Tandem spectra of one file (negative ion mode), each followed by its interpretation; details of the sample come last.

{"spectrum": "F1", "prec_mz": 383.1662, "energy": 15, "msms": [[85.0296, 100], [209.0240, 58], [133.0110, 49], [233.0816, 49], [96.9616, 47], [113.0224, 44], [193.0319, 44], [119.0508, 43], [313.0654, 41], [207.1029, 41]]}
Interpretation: Unknown. Retention time: 4.3 min.

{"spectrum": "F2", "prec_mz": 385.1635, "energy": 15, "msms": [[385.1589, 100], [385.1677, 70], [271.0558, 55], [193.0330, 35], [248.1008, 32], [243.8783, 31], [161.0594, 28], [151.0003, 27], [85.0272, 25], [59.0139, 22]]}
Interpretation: No annotation. Retention time: 4.3 min.

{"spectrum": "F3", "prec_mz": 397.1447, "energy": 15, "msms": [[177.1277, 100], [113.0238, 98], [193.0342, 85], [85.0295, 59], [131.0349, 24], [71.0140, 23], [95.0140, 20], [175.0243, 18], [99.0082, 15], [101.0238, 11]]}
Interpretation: No annotation. Retention time: 4.4 min.

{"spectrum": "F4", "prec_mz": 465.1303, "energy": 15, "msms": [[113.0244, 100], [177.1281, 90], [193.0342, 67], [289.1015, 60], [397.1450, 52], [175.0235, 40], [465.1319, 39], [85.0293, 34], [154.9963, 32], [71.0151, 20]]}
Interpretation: Losses from the precursor: C6H8O6 to 289.1015. Retention time: 4.4 min.

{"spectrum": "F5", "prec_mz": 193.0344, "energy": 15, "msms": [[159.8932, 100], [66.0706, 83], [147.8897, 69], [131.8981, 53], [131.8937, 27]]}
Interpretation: Best ion formula, uncertain: C6H9O7-. A better scan would help confirm this. Much of the strong signal is not assigned to this ion. Retention time: 4.4 min.

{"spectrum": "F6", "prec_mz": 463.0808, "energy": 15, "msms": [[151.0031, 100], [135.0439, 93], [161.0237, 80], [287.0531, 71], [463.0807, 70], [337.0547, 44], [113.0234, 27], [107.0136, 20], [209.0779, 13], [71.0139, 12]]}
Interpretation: Tentative formulas, best first: C20H19N2O9S- (91% of fragment height). Retention time: 4.5 min.

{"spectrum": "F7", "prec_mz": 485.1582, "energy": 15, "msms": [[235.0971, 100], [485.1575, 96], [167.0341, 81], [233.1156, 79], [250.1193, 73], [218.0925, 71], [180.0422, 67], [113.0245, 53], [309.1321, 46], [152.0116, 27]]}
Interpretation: Not annotated. Retention time: 4.5 min.

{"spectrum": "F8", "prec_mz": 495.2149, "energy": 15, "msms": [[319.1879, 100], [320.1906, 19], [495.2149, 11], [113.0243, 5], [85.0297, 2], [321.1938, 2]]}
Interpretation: Tentative formulas, best first: C24H35N2O7S- (100% of fragment height); C27H31N2O7- (95% of fragment height). Retention time: 4.7 min.

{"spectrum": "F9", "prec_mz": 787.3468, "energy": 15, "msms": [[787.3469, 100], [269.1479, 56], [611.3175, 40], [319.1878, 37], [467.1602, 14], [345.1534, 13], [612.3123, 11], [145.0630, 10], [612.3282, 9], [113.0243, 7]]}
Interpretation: Losses from the precursor: C6H8O6 to 611.3175. Retention time: 4.7 min.

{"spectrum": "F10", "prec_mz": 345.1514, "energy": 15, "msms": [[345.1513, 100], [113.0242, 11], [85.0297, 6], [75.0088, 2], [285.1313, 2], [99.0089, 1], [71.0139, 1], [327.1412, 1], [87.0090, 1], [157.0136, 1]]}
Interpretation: Losses from the precursor: H2O to 327.1412, C2H4O2 to 285.1313. Retention time: 4.8 min.

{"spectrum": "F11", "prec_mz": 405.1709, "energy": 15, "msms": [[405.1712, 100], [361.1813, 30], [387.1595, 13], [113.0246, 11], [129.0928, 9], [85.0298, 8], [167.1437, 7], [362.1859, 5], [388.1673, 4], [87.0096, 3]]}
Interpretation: Losses from the precursor: H2O to 387.1595, CO2 to 361.1813. Tentative formulas, best first: C25H25O5- (82% of fragment height); C17H29N2O7S- (89% of fragment height); C18H30O8P- (89% of fragment height). If right, neutral C25H26O5, [M-H]-. Under C25H25O5-: peaks explained: 387.1595 C25H23O4-, 361.1813 C24H25O3-, 129.0928 C7H13O2-, 113.0246 C5H5O3-, 87.0096 C3H3O3-, 85.0298 C4H5O2-. Retention time: 4.8 min.

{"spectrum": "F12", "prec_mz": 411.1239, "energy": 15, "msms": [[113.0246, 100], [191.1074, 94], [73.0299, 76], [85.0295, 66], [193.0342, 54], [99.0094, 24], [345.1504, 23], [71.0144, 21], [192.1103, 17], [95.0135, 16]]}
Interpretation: Tentative formulas, best first: C14H23N2O12- (92% of fragment height); C18H23N2O7S- (92% of fragment height). Retention time: 4.9 min.

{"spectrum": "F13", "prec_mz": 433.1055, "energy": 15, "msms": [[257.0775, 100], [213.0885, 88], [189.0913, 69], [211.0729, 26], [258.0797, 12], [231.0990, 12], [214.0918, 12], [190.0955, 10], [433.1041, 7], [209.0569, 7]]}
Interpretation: Tentative formulas, best first: C20H21N2O7S- (100% of fragment height). Retention time: 4.9 min.

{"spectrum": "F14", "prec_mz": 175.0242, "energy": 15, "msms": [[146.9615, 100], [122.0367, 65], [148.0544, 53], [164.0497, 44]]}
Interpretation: Best ion formula, uncertain: C6H7O6-. Much of the strong signal is not assigned to this ion. Retention time: 4.9 min.

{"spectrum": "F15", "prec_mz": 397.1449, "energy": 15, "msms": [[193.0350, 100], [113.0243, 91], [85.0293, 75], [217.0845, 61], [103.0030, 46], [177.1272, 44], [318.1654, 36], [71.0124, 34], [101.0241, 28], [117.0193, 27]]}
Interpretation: Not annotated. Retention time: 4.9 min.

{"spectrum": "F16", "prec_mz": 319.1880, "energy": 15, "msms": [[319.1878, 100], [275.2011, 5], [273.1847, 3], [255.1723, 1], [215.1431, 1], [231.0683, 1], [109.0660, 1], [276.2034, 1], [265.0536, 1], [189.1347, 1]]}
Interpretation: Losses from the precursor: CH2O2 to 273.1847, CH2O2 + H2O to 255.1723. Retention time: 5.0 min.

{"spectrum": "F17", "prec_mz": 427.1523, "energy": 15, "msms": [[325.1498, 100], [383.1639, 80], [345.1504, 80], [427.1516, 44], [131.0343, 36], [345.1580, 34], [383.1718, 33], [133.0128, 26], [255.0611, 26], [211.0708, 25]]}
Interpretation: Losses from the precursor: CO2 to 383.1639. Retention time: 5.0 min.

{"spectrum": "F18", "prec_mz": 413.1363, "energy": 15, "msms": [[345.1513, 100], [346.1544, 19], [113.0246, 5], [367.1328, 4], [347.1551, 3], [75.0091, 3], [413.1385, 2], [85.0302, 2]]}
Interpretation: Tentative formulas, best first: C18H25N2O7S- (93% of fragment height). Retention time: 5.1 min.

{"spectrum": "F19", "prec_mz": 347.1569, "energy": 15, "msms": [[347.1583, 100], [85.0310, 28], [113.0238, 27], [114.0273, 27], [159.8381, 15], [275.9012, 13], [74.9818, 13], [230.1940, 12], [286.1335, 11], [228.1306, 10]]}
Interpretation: Not annotated. Retention time: 5.1 min.

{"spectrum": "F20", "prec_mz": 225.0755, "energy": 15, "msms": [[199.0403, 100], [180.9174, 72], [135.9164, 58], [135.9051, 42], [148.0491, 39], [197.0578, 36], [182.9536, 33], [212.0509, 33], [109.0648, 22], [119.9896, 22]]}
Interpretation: Ion formula C11H13O5-; adduct and structure open. A better scan would help confirm this. Much of the strong signal is not assigned to this ion. Retention time: 5.2 min.

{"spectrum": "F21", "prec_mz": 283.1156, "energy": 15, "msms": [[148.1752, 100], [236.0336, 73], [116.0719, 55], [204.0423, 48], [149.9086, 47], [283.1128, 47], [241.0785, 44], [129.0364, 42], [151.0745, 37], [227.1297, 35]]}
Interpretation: Losses from the precursor: C5H8O4 to 151.0745. Retention time: 5.3 min.

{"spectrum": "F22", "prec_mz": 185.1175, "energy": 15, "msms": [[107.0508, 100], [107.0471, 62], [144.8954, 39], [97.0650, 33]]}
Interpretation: Likely formula C10H18O3 ([M-H]-, ion C10H17O3-). (p = 0.72). Retention time: 5.3 min.
Peak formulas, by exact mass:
- 97.0650: C6H9O- (loss of C4H8O2)
- 107.0508: C7H7O- (loss of C3H10O2)

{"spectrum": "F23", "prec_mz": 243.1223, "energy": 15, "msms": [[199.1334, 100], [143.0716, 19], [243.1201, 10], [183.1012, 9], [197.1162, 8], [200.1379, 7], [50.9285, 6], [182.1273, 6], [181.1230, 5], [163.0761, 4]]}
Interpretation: Ion formula C12H19O5-; adduct and structure open. A better scan would help confirm this. (p = 0.96). Retention time: 5.4 min.
Peak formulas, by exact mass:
- 143.0716: C7H11O3-
- 163.0761: C10H11O2- (loss of C2H8O3)
- 181.1230: C11H17O2- (loss of CH2O3)
- 199.1334: C11H19O3- (loss of CO2)

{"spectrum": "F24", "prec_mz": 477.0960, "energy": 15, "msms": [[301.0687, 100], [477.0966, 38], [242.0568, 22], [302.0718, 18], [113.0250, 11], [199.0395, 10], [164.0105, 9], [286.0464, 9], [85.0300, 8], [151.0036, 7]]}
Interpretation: No annotation. Retention time: 5.4 min.

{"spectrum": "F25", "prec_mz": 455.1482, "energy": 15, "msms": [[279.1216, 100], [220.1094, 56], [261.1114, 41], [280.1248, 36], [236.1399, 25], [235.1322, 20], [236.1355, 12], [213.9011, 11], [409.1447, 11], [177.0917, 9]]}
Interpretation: Losses from the precursor: CH2O2 to 409.1447. Tentative formulas, best first: C20H27N2O8S- (86% of fragment height). Retention time: 5.5 min.

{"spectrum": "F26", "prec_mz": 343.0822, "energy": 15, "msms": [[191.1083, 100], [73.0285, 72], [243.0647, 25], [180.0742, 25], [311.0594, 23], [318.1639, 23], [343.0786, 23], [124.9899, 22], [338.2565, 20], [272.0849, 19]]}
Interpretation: Best ion formula, uncertain: C18H15O7-. Much of the strong signal is not assigned to this ion. Retention time: 5.5 min.

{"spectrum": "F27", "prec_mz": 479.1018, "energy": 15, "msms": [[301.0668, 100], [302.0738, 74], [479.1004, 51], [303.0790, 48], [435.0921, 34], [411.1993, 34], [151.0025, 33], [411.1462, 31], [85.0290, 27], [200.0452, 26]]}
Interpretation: Best ion formula, uncertain: C22H21O12-. What was isolated is the M+2 isotope of that ion. Retention time: 5.5 min.

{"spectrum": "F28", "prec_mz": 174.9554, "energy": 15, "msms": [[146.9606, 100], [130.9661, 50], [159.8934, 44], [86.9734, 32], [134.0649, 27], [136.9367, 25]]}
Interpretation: Best ion formula, uncertain: CH5O6P2-. A better scan would help confirm this. (p = 0.86) The spectrum may be mixed. Retention time: 5.6 min.
Possible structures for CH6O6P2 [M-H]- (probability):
- Medronic acid, O=P(O)(O)CP(=O)(O)O (24%)
- none of these (76%)
Peak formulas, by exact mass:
- 130.9661: H5O4P2- (loss of CO2)
- 146.9606: H5O5P2- (loss of CO)

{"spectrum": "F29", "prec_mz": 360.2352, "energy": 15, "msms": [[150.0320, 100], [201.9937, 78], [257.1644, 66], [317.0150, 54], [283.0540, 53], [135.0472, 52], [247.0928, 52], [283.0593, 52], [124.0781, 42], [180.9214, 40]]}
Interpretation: Unassigned. Retention time: 5.6 min.

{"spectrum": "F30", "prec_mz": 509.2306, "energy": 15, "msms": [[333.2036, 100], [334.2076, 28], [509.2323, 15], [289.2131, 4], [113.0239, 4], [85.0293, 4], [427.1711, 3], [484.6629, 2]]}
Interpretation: Tentative formulas, best first: C25H37N2O7S- (74% of fragment height). Retention time: 5.7 min.

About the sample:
MS platform: Waters SYNAPT G2-S
